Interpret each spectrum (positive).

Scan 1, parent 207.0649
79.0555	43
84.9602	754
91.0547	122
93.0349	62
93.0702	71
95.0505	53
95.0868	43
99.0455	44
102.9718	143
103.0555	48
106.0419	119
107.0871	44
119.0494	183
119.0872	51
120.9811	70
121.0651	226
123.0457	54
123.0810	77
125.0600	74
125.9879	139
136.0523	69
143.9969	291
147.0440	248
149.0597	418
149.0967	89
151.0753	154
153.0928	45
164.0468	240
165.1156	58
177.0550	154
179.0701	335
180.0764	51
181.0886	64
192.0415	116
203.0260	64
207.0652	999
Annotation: Ion formula probably C11H11O4+. (p = 0.81). Eluted at 3.9 min.
Annotated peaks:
  207.0652: C11H11O4+ precursor
  192.0415: C10H8O4+•
  179.0701: C10H11O3+
  177.0550: C10H9O3+
  164.0468: C9H8O3+•
  151.0753: C9H11O2+
  149.0597: C9H9O2+
  147.0440: C9H7O2+
  125.0600: C7H9O2+
  123.0810: C8H11O+
  121.0651: C8H9O+
  119.0494: C8H7O+
  106.0419: C7H6O+•
  93.0702: C7H9+
  91.0547: C7H7+

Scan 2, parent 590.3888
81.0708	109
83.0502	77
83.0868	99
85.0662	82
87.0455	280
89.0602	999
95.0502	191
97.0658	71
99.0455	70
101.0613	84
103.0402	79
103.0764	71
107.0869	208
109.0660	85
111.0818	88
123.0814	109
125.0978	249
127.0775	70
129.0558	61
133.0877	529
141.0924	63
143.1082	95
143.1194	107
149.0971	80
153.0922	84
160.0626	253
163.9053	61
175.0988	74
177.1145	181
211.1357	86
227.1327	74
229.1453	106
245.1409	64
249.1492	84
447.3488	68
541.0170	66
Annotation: Ion formula probably C30H56NO10+. Another ion of the same compound would help confirm this. Eluted at 4.0 min.

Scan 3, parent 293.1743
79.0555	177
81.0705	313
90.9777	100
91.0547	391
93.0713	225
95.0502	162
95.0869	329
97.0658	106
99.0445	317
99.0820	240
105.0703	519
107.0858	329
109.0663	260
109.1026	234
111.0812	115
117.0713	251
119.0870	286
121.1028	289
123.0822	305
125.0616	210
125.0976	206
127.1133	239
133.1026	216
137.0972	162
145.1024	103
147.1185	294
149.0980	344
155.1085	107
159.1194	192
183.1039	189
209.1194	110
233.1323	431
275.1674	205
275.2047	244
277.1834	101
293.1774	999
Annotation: Fragments with one fitting formula: 111.0812 C7H11O+, 107.0858 C8H11+, 105.0703 C8H9+, 99.0445 C5H7O2+, 91.0547 C7H7+, 81.0705 C6H9+. Eluted at 4.0 min.

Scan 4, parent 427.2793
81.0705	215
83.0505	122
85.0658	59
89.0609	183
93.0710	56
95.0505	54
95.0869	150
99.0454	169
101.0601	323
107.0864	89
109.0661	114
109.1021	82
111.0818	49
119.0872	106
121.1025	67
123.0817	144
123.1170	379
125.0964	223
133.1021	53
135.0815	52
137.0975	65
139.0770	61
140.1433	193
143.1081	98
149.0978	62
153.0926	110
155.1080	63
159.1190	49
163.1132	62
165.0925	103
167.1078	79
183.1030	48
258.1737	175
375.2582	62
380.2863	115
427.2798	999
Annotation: Fragments with one fitting formula: 140.1433 C9H18N+, 133.1021 C10H13+, 125.0964 C8H13O+, 123.1170 C9H15+, 109.1021 C8H13+, 107.0864 C8H11+, 101.0601 C5H9O2+, 81.0705 C6H9+. Eluted at 4.0 min.

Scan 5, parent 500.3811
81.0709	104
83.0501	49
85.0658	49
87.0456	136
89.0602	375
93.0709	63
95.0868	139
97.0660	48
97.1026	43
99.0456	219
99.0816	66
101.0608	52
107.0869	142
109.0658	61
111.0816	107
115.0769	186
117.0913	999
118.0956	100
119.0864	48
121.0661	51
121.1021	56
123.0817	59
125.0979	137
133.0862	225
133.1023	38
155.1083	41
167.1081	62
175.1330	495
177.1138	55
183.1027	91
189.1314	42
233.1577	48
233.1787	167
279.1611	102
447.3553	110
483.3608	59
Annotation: Ion C24H54NO9+, likely [M+NH4]+ of C24H50O9; structure open. (p = 0.80). Eluted at 4.0 min.
Annotated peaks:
  233.1787: C15H23NO+•
  183.1027: C10H15O3+
  175.1330: C9H19O3+
  133.0862: C6H13O3+
  121.1021: C9H13+
  119.0864: C9H11+
  117.0913: C6H13O2+
  111.0816: C7H11O+
  109.0658: C7H9O+
  101.0608: C5H9O2+
  99.0816: C6H11O+
  93.0709: C7H9+
  89.0602: C4H9O2+
  85.0658: C5H9O+
  83.0501: C5H7O+
  81.0709: C6H9+
Possible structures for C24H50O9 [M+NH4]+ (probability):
  PPG (8), CC(O)COC(C)COC(C)COC(C)COC(C)COC(C)COC(C)COC(C)CO 0.10
  not listed 0.90

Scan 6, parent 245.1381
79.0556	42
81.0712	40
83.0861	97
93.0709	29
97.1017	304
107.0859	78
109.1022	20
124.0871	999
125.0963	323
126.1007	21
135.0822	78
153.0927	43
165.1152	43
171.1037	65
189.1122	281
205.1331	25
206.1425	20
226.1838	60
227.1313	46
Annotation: Composition C12H21O5+; not identified further. This scan alone may not settle the call. Eluted at 4.0 min.

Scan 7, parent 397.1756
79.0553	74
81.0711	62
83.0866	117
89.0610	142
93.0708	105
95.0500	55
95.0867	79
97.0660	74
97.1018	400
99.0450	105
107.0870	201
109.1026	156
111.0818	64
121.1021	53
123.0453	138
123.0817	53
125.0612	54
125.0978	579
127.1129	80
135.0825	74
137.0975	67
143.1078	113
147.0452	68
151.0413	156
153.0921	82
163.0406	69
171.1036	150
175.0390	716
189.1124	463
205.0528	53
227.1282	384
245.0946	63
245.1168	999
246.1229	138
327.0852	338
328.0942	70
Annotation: Fragments with one fitting formula: 121.1021 C9H13+, 99.0450 C5H7O2+, 97.1018 C7H13+, 95.0500 C6H7O+, 93.0708 C7H9+. Eluted at 4.0 min.

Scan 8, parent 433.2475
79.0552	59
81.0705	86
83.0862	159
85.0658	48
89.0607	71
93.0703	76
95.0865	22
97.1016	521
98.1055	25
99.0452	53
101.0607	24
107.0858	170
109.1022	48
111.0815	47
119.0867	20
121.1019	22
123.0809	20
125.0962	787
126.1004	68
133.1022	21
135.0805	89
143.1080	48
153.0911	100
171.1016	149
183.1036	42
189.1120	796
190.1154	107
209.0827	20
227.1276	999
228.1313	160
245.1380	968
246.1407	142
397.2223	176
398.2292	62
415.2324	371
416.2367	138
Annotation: Reads as magnesium adduct ion (MgC18H39N3O5S+). (p = 0.54). Eluted at 4.0 min.

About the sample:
Listed for the study as a whole: Homo sapiens, environmental samples
MS platform: Orbitrap (Q-Exactive)
Preparation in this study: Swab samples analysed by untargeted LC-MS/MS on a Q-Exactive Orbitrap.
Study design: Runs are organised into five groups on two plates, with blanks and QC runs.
Sample: material: swab
